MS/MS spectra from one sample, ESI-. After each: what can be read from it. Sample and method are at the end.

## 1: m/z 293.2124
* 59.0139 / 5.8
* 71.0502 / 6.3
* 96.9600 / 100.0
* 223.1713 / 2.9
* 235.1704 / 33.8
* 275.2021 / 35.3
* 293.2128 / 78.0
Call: The ion is C18H29O3-. CE 27.5.

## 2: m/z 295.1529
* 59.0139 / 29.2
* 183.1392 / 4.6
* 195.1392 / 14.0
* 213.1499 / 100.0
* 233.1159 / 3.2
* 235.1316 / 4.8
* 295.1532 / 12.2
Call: Candidate ion formulas, none certain: C14H22F3O3- (100% of fragment height). Low-mass fragments fit 59.0139 C2H3O2-. CE 27.5.

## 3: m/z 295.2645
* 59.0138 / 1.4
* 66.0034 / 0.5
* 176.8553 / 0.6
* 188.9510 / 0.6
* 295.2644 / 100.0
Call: Ion formula probably C19H35O2-. CE 27.5.

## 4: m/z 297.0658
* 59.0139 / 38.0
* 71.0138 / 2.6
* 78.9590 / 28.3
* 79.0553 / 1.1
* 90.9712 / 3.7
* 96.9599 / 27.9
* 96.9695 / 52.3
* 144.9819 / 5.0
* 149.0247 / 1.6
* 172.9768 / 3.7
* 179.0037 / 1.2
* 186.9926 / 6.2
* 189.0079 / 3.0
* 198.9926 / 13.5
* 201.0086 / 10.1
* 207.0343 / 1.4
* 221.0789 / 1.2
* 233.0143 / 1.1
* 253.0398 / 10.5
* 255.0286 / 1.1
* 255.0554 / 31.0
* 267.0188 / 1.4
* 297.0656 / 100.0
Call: Candidate ion formulas, none certain: C10H19O6P2- (82% of fragment height). Top candidate: [M-H]- of C10H20O6P2. If C10H19O6P2-: assigned ions: 255.0554 C8H17O5P2-, 253.0398 C8H15O5P2-, 201.0086 C4H11O5P2-, 198.9926 C4H9O5P2-, 189.0079 C3H11O5P2-, 186.9926 C3H9O5P2-, 172.9768 C2H7O5P2-, 144.9819 CH7O4P2-, 78.9590 O3P-, 71.0138 C3H3O2-, 59.0139 C2H3O2-. Mass differences fit C2H2O to 255.0554. CE 27.5.

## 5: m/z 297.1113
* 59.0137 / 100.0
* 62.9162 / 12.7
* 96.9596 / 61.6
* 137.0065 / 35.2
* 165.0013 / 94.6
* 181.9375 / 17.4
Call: Candidate ion formulas, none certain: C10H21N2O6S- (81% of fragment height). Low-mass fragments fit 59.0137 C2H3O2-. CE 27.5.

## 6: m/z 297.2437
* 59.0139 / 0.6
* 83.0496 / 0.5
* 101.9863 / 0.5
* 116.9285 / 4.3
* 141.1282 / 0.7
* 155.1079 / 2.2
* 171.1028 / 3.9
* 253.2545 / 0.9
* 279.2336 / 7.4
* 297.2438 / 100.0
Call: The ion is C18H33O3-. CE 27.5.

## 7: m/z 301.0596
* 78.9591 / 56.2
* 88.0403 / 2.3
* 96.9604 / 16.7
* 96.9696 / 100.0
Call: C11H14N2O6P-; most likely C11H15N2O6P as [M-H]-. No structure assigned. CE 27.5.
Peaks: 78.9591 O3P- | 96.9696 H2O4P-
Possible structures for C11H15N2O6P [M-H]- (probability): 13% O=c1n(CCO)c2ccccc2n1CCOP(=O)(O)O (in silico) | 87% something else

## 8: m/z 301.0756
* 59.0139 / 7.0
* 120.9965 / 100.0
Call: Ion formula probably C13H17O6S-. CE 27.5.
Peaks: 59.0139 C2H3O2- | 120.9965 C3H5O3S- (loss of C10H12O3)

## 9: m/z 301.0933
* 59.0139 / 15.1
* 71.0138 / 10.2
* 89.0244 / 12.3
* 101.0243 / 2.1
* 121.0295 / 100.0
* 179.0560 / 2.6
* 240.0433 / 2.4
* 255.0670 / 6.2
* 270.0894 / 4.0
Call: C13H17O8-; most likely C13H18O8 as [M-H]-. No structure assigned. CE 27.5.
Peaks: 59.0139 C2H3O2- | 71.0138 C3H3O2- | 89.0244 C3H5O3- | 121.0295 C7H5O2- (loss of C6H12O6)

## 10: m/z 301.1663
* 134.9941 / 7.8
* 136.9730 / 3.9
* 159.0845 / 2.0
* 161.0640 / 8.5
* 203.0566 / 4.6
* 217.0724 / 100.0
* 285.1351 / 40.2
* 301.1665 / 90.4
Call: Candidate ion formulas, none certain: C16H29OS2- (75% of fragment height); C16H21N4O2- (59% of fragment height). CE 27.5.

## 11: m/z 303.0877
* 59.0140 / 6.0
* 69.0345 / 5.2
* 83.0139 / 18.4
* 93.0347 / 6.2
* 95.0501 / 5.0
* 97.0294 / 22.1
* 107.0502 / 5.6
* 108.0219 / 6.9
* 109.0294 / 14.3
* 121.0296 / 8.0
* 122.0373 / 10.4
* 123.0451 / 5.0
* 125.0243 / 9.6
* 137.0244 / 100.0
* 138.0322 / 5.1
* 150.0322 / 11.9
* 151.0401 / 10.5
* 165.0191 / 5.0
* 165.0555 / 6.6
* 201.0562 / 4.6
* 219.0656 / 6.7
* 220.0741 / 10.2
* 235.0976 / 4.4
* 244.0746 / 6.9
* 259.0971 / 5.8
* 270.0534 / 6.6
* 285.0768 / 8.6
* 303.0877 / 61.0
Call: [M-H]- of C16H16O6; a weak lead is Symplocosidin, COc1cc(C2Oc3cc(O)cc(O)c3CC2O)ccc1O or something close to it. CE 27.5.
Peaks: 59.0140 C2H3O2- | 69.0345 C4H5O- | 83.0139 C4H3O2- | 93.0347 C6H5O- | 95.0501 C6H7O- | 97.0294 C5H5O2- | 107.0502 C7H7O- (loss of C9H8O5) | 109.0294 C6H5O2- (loss of C10H10O4) | 121.0296 C7H5O2- (loss of C9H10O4) | 122.0373 C7H6O2-• | 123.0451 C7H7O2- (loss of C9H8O4) | 125.0243 C6H5O3- (loss of C10H10O3) | 137.0244 C7H5O3- (loss of C9H10O3) | 150.0322 C8H6O3-• | 151.0401 C8H7O3- (loss of C8H8O3) | 165.0191 C8H5O4- (loss of C8H10O2) | 165.0555 C9H9O3- (loss of C7H6O3) | 201.0562 C12H9O3- (loss of C4H6O3) | 219.0656 C12H11O4- (loss of C4H4O2) | 220.0741 C12H12O4-• | 259.0971 C15H15O4- (loss of CO2) | 285.0768 C16H13O5- (loss of H2O) | 303.0877 C16H15O6- (precursor)
Possible structures for C16H16O6 [M-H]- (probability): 22% Symplocosidin, COc1cc(C2Oc3cc(O)cc(O)c3CC2O)ccc1O | 18% 4'-O-Methylcatechin, COc1ccc(C2Oc3cc(O)cc(O)c3CC2O)cc1O | 60% something else

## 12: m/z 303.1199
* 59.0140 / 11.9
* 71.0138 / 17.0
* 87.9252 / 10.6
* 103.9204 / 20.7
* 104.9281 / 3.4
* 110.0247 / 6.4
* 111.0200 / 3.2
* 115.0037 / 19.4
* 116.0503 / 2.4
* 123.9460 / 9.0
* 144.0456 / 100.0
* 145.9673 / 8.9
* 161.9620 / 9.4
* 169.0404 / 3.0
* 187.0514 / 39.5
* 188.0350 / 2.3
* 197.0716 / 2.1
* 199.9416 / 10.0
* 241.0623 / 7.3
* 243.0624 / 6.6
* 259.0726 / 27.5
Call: Candidate ion formulas, none certain: C12H19N2O7- (57% of fragment height). Low-mass fragments fit 115.0037 C4H3O4-, 110.0247 C5H4NO2-, 71.0138 C3H3O2-, 59.0140 C2H3O2-. CE 27.5.

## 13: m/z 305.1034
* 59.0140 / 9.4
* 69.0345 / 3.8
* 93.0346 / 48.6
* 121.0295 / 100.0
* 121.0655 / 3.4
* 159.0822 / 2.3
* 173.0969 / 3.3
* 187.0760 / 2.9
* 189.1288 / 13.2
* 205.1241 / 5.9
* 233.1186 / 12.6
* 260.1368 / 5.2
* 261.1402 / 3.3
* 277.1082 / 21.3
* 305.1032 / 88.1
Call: Ion formula probably C16H17O6-. CE 27.5.
Peaks: 59.0140 C2H3O2- | 93.0346 C6H5O- | 121.0295 C7H5O2- (loss of C9H12O4) | 189.1288 C13H17O- (loss of C3O5) | 233.1186 C14H17O3- (loss of C2O3) | 277.1082 C15H17O5- (loss of CO) | 305.1032 C16H17O6- (precursor)
Possible structures for C16H18O6 [M-H]- (probability): 25% O=C1OC(=O)C2CC(C3CCC4C(=O)OC(=O)C4C3)CCC12 | 75% something else

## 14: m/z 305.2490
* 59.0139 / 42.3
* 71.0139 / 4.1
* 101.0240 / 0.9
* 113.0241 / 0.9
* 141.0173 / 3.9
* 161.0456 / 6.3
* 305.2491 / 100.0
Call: Candidate ion formulas, none certain: C20H33O2- (49% of fragment height). Top candidate: [M-H]- of C20H34O2. If C20H33O2-: peaks explained: 71.0139 C3H3O2-, 59.0139 C2H3O2-. CE 27.5.

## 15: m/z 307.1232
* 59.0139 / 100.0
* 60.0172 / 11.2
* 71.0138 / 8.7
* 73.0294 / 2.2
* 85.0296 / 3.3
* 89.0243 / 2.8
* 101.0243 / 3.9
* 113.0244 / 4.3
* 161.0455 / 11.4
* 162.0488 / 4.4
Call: Low-mass fragments fit 161.0455 C6H9O5-, 71.0138 C3H3O2-, 59.0139 C2H3O2-. CE 27.5.

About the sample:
Organism listed for the study: Manihot esculenta
Instrument: Q Exactive
Data set: Reference metabolome of Manihot esculenta, several tissues, redundant spectra removed
